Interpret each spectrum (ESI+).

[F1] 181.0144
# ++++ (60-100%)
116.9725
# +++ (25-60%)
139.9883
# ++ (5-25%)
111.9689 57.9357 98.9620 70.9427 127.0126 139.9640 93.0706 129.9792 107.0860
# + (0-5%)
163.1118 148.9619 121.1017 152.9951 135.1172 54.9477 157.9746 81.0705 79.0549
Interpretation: Likely inorganic or metal-containing ion. RT = 5.9 min

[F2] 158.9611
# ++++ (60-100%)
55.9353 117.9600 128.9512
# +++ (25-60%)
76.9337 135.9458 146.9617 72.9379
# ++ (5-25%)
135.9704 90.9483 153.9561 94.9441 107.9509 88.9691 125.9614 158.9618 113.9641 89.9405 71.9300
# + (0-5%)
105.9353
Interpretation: Likely inorganic or metal-containing ion. RT = 6.0 min

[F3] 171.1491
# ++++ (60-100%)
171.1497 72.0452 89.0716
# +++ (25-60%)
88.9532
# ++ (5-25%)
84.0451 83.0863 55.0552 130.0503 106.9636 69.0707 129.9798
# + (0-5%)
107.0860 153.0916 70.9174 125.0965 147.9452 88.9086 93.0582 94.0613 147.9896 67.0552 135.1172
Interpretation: [M+H]+ of C9H18N2O; best candidate, uncertain: 3-Cyclohexyl-1,1-dimethylurea, CN(C)C(=O)NC1CCCCC1. RT = 5.9 min.
Possible structures for C9H18N2O [M+H]+ (probability): 54% 3-Cyclohexyl-1,1-dimethylurea, CN(C)C(=O)NC1CCCCC1; 46% something else
Peak formulas, by exact mass: 171.1497 precursor; 125.0965 C8H13O+ (loss of CH6N2); 107.0860 C8H11+ (loss of CH8N2O); 89.0716 C3H9N2O+ (loss of C6H10); 84.0451 C4H6NO+ (loss of C5H13N); 83.0863 C6H11+ (loss of C3H8N2O); 72.0452 C3H6NO+ (loss of C6H13N); 69.0707 C5H9+; 67.0552 C5H7+; 55.0552 C4H7+

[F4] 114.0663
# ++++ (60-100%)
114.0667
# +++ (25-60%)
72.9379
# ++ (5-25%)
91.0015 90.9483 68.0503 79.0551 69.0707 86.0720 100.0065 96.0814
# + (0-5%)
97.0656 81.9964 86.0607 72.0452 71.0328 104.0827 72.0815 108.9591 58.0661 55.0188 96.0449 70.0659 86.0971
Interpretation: The ion is C4H8N3O+. A better scan would help confirm this. RT = 5.9 min

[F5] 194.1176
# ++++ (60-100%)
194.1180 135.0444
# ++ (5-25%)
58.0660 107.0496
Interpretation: Likely formula C11H16NO2 ([M]+, ion C11H16NO2+). RT = 5.9 min.
Possible structures for C11H16NO2 [M]+ (probability): 57% (4-carboxyphenyl)methyl-trimethylazanium, C[N+](C)(C)Cc1ccc(C(=O)O)cc1; 6% (3-carboxyphenyl)methyl-trimethylazanium, C[N+](C)(C)Cc1cccc(C(=O)O)c1; 37% something else
Peak formulas, by exact mass: 194.1180 precursor; 135.0444 C8H7O2+ (loss of C3H9N); 107.0496 C7H7O+ (loss of C4H9NO); 58.0660 C3H8N+

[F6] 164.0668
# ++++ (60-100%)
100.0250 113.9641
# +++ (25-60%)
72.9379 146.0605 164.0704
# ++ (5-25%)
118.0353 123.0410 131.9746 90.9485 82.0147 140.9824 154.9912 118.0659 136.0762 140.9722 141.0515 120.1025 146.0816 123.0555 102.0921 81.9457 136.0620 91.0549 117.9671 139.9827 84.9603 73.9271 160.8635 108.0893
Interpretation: Small ions: 91.0549 C7H7+. No formula scored well. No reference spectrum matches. RT = 6.0 min

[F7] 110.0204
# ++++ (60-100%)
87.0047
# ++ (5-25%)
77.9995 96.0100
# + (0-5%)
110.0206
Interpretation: Reads as magnesium adduct ion (MgC2H4N3O+). A better scan would help confirm this. RT = 5.9 min

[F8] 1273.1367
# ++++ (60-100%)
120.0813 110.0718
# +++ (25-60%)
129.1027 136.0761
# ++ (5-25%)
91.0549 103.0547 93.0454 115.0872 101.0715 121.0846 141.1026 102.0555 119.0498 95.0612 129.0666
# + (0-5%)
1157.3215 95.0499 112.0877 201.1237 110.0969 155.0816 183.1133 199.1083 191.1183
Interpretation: Small ions: 129.0666 C5H9N2O2+, 120.0813 C8H10N+, 115.0872 C5H11N2O+, 110.0718 C5H8N3+, 103.0547 C8H7+, 102.0555 C4H8NO2+, 101.0715 C4H9N2O+, 95.0612 C5H7N2+, 93.0454 C5H5N2+, 91.0549 C7H7+. Possible markers: 120.0813 (phenylalanine immonium), 110.0718 (histidine immonium), 91.0549 (benzyl or tropylium). No formula scored well. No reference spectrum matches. RT = 6.0 min

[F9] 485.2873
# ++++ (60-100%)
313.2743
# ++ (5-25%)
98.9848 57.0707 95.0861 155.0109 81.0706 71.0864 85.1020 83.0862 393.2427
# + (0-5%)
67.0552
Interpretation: A weak lead: LPG 16:0, C22H45O9P, [M+H]+. RT = 5.9 min.
Peak formulas, by exact mass: 393.2427 C19H38O6P+ (loss of C3H8O3); 313.2743 C19H37O3+; 155.0109 C3H8O5P+; 98.9848 H4O4P+; 95.0861 C7H11+; 85.1020 C6H13+; 83.0862 C6H11+; 81.0706 C6H9+; 71.0864 C5H11+; 67.0552 C5H7+; 57.0707 C4H9+

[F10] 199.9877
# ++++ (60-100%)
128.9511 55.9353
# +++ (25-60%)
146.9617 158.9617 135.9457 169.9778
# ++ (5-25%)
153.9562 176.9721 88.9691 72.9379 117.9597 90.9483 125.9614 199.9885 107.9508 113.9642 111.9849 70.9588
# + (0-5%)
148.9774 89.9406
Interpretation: Likely inorganic or metal-containing ion. RT = 5.9 min

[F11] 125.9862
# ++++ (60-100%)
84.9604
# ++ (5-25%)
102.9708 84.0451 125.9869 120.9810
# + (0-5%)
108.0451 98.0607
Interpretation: Reads as calcium adduct ion (CaC3H4NO2+). RT = 5.9 min

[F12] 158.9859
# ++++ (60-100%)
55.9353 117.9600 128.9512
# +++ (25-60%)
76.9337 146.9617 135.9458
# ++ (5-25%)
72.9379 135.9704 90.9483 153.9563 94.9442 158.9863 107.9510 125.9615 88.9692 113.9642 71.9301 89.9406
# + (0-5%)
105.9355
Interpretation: Likely inorganic or metal-containing ion. RT = 6.0 min

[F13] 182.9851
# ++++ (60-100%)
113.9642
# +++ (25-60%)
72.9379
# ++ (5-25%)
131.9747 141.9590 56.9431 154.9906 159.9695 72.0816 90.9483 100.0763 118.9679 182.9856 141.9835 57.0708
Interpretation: Likely inorganic or metal-containing ion. RT = 5.9 min

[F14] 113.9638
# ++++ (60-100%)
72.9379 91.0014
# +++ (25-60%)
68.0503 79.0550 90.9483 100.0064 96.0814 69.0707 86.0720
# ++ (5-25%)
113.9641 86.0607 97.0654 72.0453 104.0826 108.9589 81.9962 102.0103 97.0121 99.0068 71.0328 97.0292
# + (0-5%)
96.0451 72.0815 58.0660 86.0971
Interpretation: Reads as iron adduct ion (FeC2H4NO+). RT = 5.9 min

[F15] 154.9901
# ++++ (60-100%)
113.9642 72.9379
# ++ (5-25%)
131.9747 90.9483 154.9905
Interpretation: Likely inorganic or metal-containing ion. RT = 5.9 min

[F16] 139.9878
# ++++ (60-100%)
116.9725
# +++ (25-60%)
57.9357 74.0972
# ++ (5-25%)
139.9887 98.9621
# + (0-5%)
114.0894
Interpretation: Likely inorganic or metal-containing ion. RT = 6.0 min

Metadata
Organism or sample type: Mus musculus
Mass spectrometer: Q Exactive Plus
Study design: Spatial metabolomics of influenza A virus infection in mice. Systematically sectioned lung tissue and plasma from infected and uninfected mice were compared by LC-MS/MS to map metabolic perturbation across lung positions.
Run details: material: lung tissue; method: C8 reverse phase, positive polarity, ddMS2, Q Exactive Plus; treatment: influenza A virus infection; latitude and longitude as deposited: 35.19 N, 97.44 W; extract: methanol-water then dichloromethane-methanol; health: influenza
Title: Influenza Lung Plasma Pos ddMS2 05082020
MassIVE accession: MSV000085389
